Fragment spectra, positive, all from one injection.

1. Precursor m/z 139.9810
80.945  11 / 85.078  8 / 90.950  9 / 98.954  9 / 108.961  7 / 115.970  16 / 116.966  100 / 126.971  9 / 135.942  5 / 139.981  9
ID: Reads as inorganic or metal-containing ion. Confidence 0.65. Elutes at 5.2 min.

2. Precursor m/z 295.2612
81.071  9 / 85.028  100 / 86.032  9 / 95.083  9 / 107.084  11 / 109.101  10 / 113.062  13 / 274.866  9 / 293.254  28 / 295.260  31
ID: Ion formula probably C19H35O2+. This scan alone may not settle the call. Confidence 0.74. Elutes at 5.2 min.
Peaks: 85.028 C4H5O2+ | 109.101 C8H13+ (loss of C11H22O2)

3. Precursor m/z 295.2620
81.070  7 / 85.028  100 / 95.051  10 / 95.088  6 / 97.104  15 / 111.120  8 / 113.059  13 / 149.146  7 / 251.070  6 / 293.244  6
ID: Ion formula probably C19H35O2+. Confidence 0.75. Elutes at 5.3 min.
Peaks: 81.070 C6H9+ | 85.028 C4H5O2+ | 113.059 C6H9O2+ (loss of C13H26)

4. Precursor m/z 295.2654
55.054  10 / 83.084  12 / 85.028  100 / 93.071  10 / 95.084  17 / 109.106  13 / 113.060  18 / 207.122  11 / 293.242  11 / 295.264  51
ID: Low-mass fragments fit 113.060 C6H9O2+, 93.071 C7H9+, 85.028 C4H5O2+, 55.054 C4H7+. Elutes at 5.3 min.

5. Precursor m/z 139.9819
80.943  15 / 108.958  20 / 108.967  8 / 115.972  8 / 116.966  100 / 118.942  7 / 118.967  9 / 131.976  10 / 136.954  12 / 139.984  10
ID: Reads as inorganic or metal-containing ion. Confidence 0.65. Elutes at 5.3 min.

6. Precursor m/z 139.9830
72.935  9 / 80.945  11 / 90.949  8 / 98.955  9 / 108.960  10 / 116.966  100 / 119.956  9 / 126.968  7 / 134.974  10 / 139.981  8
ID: Reads as inorganic or metal-containing ion. Confidence 0.65. Elutes at 5.3 min.

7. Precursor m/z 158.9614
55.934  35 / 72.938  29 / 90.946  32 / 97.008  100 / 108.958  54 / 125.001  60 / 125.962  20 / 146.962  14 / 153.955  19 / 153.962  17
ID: Reads as inorganic or metal-containing ion. Confidence 0.80. Elutes at 5.3 min.

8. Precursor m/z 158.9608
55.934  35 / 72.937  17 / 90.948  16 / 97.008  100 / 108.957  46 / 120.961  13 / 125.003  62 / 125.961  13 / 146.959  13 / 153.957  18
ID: Reads as inorganic or metal-containing ion. Confidence 0.80. Elutes at 5.3 min.

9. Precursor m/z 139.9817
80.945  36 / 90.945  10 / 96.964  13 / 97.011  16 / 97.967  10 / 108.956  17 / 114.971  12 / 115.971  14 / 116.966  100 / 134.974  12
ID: Reads as inorganic or metal-containing ion. Confidence 0.65. Elutes at 5.4 min.

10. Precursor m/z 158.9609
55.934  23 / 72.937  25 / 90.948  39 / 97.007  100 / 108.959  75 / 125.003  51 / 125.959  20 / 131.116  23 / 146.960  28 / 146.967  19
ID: Reads as inorganic or metal-containing ion. Confidence 0.80. Elutes at 5.4 min.

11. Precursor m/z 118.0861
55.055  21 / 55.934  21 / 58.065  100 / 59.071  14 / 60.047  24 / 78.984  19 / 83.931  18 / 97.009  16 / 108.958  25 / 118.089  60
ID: Losses from the precursor: C2H4O2 to 58.065. Low-mass fragments fit 58.065 C3H8N+, 55.055 C4H7+. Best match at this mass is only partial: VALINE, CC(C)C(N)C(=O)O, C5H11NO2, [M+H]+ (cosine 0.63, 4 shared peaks). Elutes at 5.4 min.

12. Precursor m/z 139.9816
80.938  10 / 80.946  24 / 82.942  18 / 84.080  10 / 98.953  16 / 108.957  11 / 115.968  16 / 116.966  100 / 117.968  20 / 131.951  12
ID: Reads as inorganic or metal-containing ion. Confidence 0.65. Elutes at 5.4 min.

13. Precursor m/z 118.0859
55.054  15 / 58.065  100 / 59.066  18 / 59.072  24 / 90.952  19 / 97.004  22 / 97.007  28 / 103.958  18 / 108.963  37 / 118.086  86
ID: Losses from the precursor: C2H4O2 to 58.065. Low-mass fragments fit 58.065 C3H8N+, 55.054 C4H7+. Elutes at 5.4 min.

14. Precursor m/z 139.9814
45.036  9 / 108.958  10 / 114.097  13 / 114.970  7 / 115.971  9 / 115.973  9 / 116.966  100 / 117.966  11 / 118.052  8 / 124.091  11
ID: Reads as inorganic or metal-containing ion. Confidence 0.65. Elutes at 5.4 min.

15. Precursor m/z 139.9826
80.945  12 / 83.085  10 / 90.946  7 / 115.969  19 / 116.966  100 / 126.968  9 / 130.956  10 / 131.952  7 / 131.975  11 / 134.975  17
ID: Reads as inorganic or metal-containing ion. Confidence 0.65. Elutes at 5.4 min.

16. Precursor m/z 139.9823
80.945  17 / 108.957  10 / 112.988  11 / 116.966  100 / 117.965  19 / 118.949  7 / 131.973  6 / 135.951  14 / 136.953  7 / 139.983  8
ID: Reads as inorganic or metal-containing ion. Confidence 0.65. Elutes at 5.4 min.

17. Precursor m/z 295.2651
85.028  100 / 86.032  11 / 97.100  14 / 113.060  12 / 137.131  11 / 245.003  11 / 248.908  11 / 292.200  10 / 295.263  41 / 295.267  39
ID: Low-mass fragments fit 113.060 C6H9O2+, 85.028 C4H5O2+. Elutes at 5.5 min.

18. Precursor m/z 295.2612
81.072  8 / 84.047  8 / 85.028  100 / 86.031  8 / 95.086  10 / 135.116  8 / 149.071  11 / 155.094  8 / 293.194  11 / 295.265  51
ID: Low-mass fragments fit 95.086 C7H11+, 85.028 C4H5O2+. Ranked ion formulas (unconfirmed): C19H35O2+ (34% of fragment height). Elutes at 5.5 min.

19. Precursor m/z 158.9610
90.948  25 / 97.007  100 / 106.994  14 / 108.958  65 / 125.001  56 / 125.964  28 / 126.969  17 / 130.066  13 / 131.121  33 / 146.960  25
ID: Reads as inorganic or metal-containing ion. Confidence 0.80. Elutes at 5.5 min.

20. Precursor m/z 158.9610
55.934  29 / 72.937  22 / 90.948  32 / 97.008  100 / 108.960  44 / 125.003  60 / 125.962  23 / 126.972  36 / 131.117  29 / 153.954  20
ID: Reads as inorganic or metal-containing ion. Confidence 0.80. Elutes at 5.6 min.

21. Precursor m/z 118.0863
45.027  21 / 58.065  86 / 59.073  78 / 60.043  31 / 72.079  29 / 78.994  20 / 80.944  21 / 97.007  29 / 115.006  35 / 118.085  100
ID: The ion is C5H12NO2+. Elutes at 5.6 min.

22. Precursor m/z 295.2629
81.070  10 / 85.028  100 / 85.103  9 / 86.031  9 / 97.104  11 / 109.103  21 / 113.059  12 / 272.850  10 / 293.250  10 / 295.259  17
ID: Ion formula probably C19H35O2+. Confidence 0.83. Elutes at 5.6 min.
Peaks: 81.070 C6H9+ | 85.028 C4H5O2+

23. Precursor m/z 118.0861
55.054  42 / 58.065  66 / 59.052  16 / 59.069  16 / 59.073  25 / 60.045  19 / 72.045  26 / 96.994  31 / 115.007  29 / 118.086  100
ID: The ion is C5H12NO2+. Elutes at 5.6 min.

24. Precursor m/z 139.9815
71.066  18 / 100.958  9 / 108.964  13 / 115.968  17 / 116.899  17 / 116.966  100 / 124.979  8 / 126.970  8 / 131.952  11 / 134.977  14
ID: Reads as inorganic or metal-containing ion. Confidence 0.65. Elutes at 5.6 min.

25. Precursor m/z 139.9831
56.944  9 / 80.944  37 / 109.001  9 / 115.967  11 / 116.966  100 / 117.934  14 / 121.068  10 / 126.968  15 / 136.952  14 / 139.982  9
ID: Reads as inorganic or metal-containing ion. Confidence 0.65. Elutes at 5.6 min.

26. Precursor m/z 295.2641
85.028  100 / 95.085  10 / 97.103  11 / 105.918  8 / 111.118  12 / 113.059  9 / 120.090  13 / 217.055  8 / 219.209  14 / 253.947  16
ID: Ion formula probably C19H35O2+. This scan alone may not settle the call. Confidence 0.85. Elutes at 5.7 min.
Possible structures for C19H34O2 [M+H]+ (probability): Sterculic acid, CCCCCCCCC1=C(CCCCCCCC(=O)O)C1: 0.05 | 6-methyl-2-tridecyl-2,3-dihydropyran-4-one, CCCCCCCCCCCCCC1CC(=O)C=C(C)O1: 0.05 | something else: 0.90
Peaks: 85.028 C4H5O2+ | 95.085 C7H11+ | 113.059 C6H9O2+ (loss of C13H26)

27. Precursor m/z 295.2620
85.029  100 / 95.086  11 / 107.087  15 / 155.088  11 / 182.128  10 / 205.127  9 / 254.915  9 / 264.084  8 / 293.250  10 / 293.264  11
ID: Low-mass fragments fit 95.086 C7H11+, 85.029 C4H5O2+. Elutes at 5.7 min.

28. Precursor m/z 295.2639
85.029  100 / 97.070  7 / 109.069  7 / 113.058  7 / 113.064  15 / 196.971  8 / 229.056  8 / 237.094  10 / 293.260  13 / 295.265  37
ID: Ion formula probably C19H35O2+. This scan alone may not settle the call. Confidence 0.85. Elutes at 5.7 min.
Possible structures for C19H34O2 [M+H]+ (probability): Sterculic acid, CCCCCCCCC1=C(CCCCCCCC(=O)O)C1: 0.05 | 6-methyl-2-tridecyl-2,3-dihydropyran-4-one, CCCCCCCCCCCCCC1CC(=O)C=C(C)O1: 0.05 | something else: 0.90
Peaks: 85.029 C4H5O2+

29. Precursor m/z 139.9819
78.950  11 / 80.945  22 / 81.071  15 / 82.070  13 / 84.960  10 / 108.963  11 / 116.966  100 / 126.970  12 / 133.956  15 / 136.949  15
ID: Reads as inorganic or metal-containing ion. Confidence 0.65. Elutes at 5.7 min.

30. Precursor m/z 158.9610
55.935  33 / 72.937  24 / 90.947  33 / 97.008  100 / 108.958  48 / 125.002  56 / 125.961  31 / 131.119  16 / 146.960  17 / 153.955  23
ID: Reads as inorganic or metal-containing ion. Confidence 0.80. Elutes at 5.7 min.

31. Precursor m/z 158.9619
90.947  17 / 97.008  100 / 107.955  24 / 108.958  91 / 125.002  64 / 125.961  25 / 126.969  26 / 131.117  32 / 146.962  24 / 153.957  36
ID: Reads as inorganic or metal-containing ion. Confidence 0.80. Elutes at 5.8 min.

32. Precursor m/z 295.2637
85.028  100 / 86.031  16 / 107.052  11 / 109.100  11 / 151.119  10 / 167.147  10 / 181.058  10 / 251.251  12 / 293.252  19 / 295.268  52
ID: Low-mass fragments fit 109.100 C8H13+, 85.028 C4H5O2+. Ranked ion formulas (unconfirmed): C19H35O2+ (23% of fragment height). Elutes at 5.8 min.

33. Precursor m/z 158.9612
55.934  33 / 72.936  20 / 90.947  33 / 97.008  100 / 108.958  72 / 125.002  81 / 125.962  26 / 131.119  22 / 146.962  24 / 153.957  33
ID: Reads as inorganic or metal-containing ion. Confidence 0.80. Elutes at 5.8 min.

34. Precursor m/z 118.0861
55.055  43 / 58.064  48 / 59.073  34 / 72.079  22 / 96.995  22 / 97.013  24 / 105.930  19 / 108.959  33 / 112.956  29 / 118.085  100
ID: The ion is C5H12NO2+. Elutes at 5.8 min.

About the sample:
Source: Dictyotales
Mass spectrometer: UHPLC-ESI-MS qTof
Preparation in this study: Algal samples extracted, analysed by UHPLC-ESI-qTOF MS/MS.
Study design: Metabolomic profiles of a worldwide collection of brown algae of the order Dictyotales were acquired to link chemistry to phylogeny and environment. Runs are individual algal specimens plus methanol blanks.
Study: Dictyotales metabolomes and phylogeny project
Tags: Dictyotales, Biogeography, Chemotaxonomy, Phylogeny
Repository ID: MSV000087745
